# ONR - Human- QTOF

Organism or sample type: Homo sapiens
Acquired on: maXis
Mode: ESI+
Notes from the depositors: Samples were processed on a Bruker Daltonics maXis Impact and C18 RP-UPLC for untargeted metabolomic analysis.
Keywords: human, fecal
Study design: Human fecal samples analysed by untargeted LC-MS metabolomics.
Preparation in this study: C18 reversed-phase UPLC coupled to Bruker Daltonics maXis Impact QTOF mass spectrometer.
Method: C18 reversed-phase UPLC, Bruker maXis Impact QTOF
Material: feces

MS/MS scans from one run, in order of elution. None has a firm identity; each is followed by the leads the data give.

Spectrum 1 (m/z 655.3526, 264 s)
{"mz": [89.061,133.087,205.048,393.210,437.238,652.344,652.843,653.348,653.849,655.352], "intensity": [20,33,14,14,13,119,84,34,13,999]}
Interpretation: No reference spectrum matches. No confident formula. Small ions: 89.061 C4H9O2+. Commonly read as 89.061 (polyethylene glycol unit), though other structures fit.

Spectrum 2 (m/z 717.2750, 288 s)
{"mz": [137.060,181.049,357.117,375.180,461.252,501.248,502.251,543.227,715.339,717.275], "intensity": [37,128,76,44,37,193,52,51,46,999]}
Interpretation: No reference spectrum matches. Candidate ion formulas, none certain: C36H45O15+ (95% of fragment height).

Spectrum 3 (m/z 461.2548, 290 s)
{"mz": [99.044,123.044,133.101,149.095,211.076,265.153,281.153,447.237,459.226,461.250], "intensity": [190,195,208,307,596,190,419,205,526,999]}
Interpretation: Tentative composition C26H37O7+. This scan alone may not settle the call.
Annotated peaks: m/z 99.044 C5H7O2+; m/z 123.044 C7H7O2+; m/z 133.101 C10H13+; m/z 211.076 C14H11O2+; m/z 281.153 C19H21O2+ (C7H16O5 lost); m/z 447.237 C25H35O7+ (CH2 lost)

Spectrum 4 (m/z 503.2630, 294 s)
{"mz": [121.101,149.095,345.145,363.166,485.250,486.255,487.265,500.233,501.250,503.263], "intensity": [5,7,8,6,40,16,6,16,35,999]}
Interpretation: Tentative composition C26H40NaO8+. This scan alone may not settle the call.

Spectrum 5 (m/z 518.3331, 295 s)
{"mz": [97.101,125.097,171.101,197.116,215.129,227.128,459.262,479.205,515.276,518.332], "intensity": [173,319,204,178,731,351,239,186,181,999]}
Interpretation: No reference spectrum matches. No confident formula. Neutral losses: C3H9N to 459.262. Small ions: 97.101 C7H13+.

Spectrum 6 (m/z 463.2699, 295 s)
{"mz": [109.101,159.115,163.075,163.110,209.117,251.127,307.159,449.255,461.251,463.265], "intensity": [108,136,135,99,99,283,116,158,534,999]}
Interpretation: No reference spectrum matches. Candidate ion formulas, none certain: C24H40NaO7+ (96% of fragment height).

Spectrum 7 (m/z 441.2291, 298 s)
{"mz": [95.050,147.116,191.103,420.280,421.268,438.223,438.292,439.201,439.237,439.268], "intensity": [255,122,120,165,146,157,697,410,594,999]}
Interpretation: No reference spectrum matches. No confident formula.

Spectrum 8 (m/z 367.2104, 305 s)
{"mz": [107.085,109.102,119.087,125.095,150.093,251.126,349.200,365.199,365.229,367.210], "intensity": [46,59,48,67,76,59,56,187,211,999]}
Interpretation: Tentative composition C18H32NaO6+. This scan alone may not settle the call.
Annotated peaks: m/z 109.102 C8H13+; m/z 119.087 C9H11+; m/z 251.126 C12H20NaO4+ (C6H12O2 lost); m/z 349.200 C18H30NaO5+ (H2O lost); m/z 367.210 precursor

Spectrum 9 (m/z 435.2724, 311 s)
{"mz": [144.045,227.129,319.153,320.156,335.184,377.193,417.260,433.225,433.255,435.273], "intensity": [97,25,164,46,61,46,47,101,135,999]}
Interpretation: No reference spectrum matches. No confident formula. Neutral losses: H2O to 417.260.

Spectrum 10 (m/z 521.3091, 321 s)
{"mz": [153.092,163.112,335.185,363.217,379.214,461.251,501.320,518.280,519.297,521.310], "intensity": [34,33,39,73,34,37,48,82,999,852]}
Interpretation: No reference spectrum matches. Candidate ion formulas, none certain: C24H45N2O10+ (85% of fragment height); C28H45N2O5S+ (92% of fragment height).

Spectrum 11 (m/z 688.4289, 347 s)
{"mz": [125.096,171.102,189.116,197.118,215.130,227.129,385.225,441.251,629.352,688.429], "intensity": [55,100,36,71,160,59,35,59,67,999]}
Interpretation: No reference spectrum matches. Candidate ion formulas, none certain: C35H62NO12+ (81% of fragment height). Neutral losses: C3H9N to 629.352.

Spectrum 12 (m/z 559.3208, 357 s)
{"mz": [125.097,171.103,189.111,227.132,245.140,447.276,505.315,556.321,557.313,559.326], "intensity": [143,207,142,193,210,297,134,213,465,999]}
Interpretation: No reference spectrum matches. No confident formula.

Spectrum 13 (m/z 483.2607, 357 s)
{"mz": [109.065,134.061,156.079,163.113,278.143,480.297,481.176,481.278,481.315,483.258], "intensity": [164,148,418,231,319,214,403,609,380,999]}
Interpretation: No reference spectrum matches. No confident formula.

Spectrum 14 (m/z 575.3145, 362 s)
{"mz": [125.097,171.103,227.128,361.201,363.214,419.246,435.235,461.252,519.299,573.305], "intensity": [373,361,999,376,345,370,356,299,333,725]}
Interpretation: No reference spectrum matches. No confident formula.

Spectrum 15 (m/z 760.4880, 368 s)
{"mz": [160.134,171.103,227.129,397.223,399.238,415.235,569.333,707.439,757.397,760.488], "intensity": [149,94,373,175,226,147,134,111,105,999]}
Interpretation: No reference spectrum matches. No confident formula.

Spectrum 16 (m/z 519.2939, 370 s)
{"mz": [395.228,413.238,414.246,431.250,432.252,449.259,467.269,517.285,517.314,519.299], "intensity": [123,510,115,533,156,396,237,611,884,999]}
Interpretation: Tentative composition C27H44NaO8+. This scan alone may not settle the call.
Annotated peaks: m/z 395.228 C25H31O4+ (C2H13NaO4 lost); m/z 413.238 C25H33O5+ (C2H11NaO3 lost); m/z 431.250 C25H35O6+ (C2H9NaO2 lost); m/z 449.259 C25H37O7+ (C2H7NaO lost); m/z 519.299 precursor

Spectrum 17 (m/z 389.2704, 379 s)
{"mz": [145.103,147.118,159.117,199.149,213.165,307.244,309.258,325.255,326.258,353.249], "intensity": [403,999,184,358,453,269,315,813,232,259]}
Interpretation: The ion is C24H37O4+. Class: Steroids and steroid derivatives. This scan alone may not settle the call.
Annotated peaks: m/z 145.103 C11H13+; m/z 147.118 C11H15+; m/z 159.117 C12H15+; m/z 199.149 C15H19+ (C9H18O4 lost); m/z 213.165 C16H21+ (C8H16O4 lost); m/z 307.244 C23H31+ (CH6O4 lost); m/z 309.258 C23H33+ (CH4O4 lost); m/z 325.255 C23H33O+ (CH2O2 + H2O lost); m/z 353.249 C24H33O2+ (2 H2O lost)

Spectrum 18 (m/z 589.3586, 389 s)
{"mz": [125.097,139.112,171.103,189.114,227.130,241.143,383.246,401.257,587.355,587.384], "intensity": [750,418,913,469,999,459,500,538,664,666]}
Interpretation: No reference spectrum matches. Candidate ion formulas, none certain: C30H53O11+ (84% of fragment height).

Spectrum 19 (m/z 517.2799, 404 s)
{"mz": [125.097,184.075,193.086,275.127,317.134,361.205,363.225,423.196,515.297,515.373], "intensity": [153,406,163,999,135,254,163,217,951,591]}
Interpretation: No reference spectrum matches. No confident formula.

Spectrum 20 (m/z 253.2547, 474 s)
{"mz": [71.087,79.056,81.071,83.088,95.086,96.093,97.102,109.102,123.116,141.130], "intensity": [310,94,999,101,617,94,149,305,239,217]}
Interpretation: The ion is C17H33O+. This scan alone may not settle the call.
Annotated peaks: m/z 71.087 C5H11+ (C12H22O lost); m/z 79.056 C6H7+ (C11H26O lost); m/z 81.071 C6H9+ (C11H24O lost); m/z 83.088 C6H11+ (C11H22O lost); m/z 95.086 C7H11+ (C10H22O lost); m/z 97.102 C7H13+ (C10H20O lost); m/z 109.102 C8H13+ (C9H20O lost); m/z 123.116 C9H15+ (C8H18O lost); m/z 141.130 C9H17O+ (C8H16 lost)

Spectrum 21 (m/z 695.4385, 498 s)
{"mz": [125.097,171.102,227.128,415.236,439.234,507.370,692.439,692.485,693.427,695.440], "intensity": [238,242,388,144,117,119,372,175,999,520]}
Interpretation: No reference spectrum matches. No confident formula.

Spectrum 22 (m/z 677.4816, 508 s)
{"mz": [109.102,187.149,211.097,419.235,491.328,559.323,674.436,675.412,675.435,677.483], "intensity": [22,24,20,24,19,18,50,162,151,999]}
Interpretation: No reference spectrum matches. No confident formula. Small ions: 109.102 C8H13+.

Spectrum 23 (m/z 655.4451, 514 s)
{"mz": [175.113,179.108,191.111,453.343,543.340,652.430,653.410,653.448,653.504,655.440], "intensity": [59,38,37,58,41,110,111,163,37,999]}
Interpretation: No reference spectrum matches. No confident formula.

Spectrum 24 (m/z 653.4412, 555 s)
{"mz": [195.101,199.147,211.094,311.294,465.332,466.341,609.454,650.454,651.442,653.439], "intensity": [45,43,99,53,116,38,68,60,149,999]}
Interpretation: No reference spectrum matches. No confident formula. Neutral losses: CO2 to 609.454.

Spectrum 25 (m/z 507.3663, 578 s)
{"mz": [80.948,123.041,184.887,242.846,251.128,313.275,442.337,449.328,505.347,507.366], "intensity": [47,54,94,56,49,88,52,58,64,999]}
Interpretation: Tentative composition C28H52NaO6+. This ion alone may not settle the call.

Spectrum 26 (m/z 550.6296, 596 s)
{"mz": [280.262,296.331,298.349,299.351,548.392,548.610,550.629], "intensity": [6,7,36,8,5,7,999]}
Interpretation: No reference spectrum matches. Candidate ion formulas, none certain: C38H80N+ (60% of fragment height).

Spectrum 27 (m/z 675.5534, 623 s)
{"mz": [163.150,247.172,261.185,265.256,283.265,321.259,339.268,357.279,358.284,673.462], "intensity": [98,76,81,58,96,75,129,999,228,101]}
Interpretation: Tentative composition C42H75O6+. This scan alone may not settle the call.
Annotated peaks: m/z 163.150 C12H19+; m/z 247.172 C16H23O2+; m/z 261.185 C17H25O2+; m/z 265.256 C18H33O+; m/z 283.265 C18H35O2+; m/z 321.259 C24H33+; m/z 339.268 C24H35O+; m/z 357.279 C24H37O2+

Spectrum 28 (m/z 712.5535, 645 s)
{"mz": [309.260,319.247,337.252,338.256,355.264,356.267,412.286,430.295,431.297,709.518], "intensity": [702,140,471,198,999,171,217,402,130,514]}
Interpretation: Likely formula C44H73NO6 ([M+H]+, ion C44H74NO6+).
Annotated peaks: m/z 309.260 C23H33+; m/z 337.252 C24H33O+; m/z 355.264 C24H35O2+; m/z 412.286 C26H38NO3+; m/z 430.295 C26H40NO4+
Ranked candidates for C44H73NO6 [M+H]+: 16% CCCCCCCCC=CCCCCCCCC(=O)OC1CCC2(C)C(CCC3C2CC(=O)C2(C)C(C(C)CCC(=O)NCC(=O)O)CCC32)C1 (in silico); 84% none of these

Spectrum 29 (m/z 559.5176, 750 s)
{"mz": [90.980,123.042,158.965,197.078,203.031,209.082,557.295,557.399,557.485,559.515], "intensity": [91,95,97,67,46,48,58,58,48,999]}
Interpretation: Likely inorganic or metal-containing ion. This scan alone may not settle the call.

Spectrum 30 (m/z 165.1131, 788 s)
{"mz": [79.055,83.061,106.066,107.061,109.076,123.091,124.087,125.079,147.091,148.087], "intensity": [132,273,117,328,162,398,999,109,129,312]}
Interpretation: Tentative composition C8H13N4+.
Annotated peaks: m/z 79.055 C6H7+ (C2H6N4 lost); m/z 83.061 C4H7N2+ (C4H6N2 lost); m/z 106.066 C7H8N+ (CH5N3 lost); m/z 107.061 C6H7N2+ (C2H6N2 lost); m/z 109.076 C6H9N2+ (C2H4N2 lost); m/z 123.091 C7H11N2+ (CH2N2 lost); m/z 124.087 C6H10N3+ (C2H3N lost); m/z 148.087 C8H10N3+ (NH3 lost)
